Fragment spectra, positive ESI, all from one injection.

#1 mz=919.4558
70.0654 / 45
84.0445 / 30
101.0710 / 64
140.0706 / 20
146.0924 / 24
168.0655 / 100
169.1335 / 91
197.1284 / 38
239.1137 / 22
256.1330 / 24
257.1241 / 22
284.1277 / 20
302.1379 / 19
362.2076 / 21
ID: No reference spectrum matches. No confident formula. Fragments with one fitting formula: 146.0924 C5H12N3O2+, 101.0710 C4H9N2O+, 84.0445 C4H6NO+, 70.0654 C4H8N+. Possible markers: 84.0445 (glutamate or glutamine fragment), 70.0654 (proline immonium). RT 461 s.

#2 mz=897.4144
99.0552 / 62 C4H7N2O+
114.0549 / 11 C5H8NO2+
121.0647 / 59 C8H9O+
130.0650 / 31 C9H8N+
147.0803 / 25 C10H11O+
159.0915 / 24 C10H11N2+
173.0959 / 37 C12H13O+
187.0865 / 43 C11H11N2O+
210.0871 / 45 C9H12N3O3+
227.1428 / 36 C16H19O+
236.0663 / 22 C10H10N3O4+
258.1232 / 68 C14H16N3O2+
298.1794 / 19 C19H24NO2+
326.1746 / 100 C20H24NO3+
ID: C46H57N8O11+; most likely C46H56N8O11 as [M+H]+. No structure assigned. RT 444 s.

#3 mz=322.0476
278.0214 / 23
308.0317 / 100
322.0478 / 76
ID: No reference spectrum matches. Candidate ion formulas, none certain: C14H13NO6P+ (score 0.13, explains 100%). RT 497 s.

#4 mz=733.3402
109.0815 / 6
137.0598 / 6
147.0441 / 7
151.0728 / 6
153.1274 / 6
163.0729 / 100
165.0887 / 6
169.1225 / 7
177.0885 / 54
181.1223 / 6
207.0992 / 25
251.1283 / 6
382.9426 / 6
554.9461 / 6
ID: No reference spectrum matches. Candidate ion formulas, none certain: C36H54NaO14+ (score 0.12, explains 66%). Fragments with one fitting formula: 169.1225 C10H17O2+. RT 470 s.

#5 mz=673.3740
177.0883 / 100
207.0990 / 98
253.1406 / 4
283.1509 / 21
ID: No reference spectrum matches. Candidate ion formulas, none certain: C32H58NaO13+ (score 0.21, explains 100%). RT 479 s.

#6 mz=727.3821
177.0884 / 74
207.0990 / 61
221.1147 / 9
261.1067 / 10
283.1508 / 5
310.1480 / 15
337.1592 / 100
367.1701 / 7
369.1859 / 38
381.1860 / 16
383.2016 / 9
413.2122 / 23
695.3564 / 7 C26H48N12NaO9+ loss of CH4O
727.3824 / 27 precursor
ID: Best ion formula, uncertain: C27H52N12NaO10+. RT 479 s.
Structure candidates for C27H52N12O10 [M+Na]+, most likely first: 0.46 COCN(COC)c1nc(N(COC)COC)nc(N(COC)CN(COC)c2nc(N(COC)COC)nc(N(COC)COC)n2)n1 | 0.54 none of these

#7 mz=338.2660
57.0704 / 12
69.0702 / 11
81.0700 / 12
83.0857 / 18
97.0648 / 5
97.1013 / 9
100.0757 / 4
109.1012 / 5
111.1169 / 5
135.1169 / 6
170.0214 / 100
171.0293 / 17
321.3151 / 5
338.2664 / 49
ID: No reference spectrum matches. No confident formula. Fragments with one fitting formula: 135.1169 C10H15+, 109.1012 C8H13+, 97.1013 C7H13+, 83.0857 C6H11+, 81.0700 C6H9+, 69.0702 C5H9+, 57.0704 C4H9+. RT 481 s.

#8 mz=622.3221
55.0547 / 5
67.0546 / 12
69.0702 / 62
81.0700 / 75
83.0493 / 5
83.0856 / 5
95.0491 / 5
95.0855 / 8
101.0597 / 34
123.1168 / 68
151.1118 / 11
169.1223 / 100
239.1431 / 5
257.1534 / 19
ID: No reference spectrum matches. Candidate ion formulas, none certain: C32H48NO11+ (score 0.65, explains 100%). If right, neutral C32H44O11, [M+NH4]+. Under C32H48NO11+: main product ions: 257.1534 C17H21O2+, 239.1431 C17H19O+, 169.1223 C10H17O2+, 151.1118 C10H15O+, 123.1168 C9H15+, 101.0597 C5H9O2+, 95.0855 C7H11+, 95.0491 C6H7O+, 83.0856 C6H11+, 83.0493 C5H7O+, 81.0700 C6H9+, 69.0702 C5H9+, 67.0546 C5H7+, 55.0547 C4H7+. RT 486 s.

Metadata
Organism or sample type: Methylobacter tundripaludum
Instrument: Q-Exactive
Preparation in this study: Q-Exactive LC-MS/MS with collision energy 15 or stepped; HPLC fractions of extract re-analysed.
Genotype: wild type
Dataset: Methylobacter Natural Product Discovery
Keywords: Natural Products, Mass spectrometry, MS/MS, Discovery
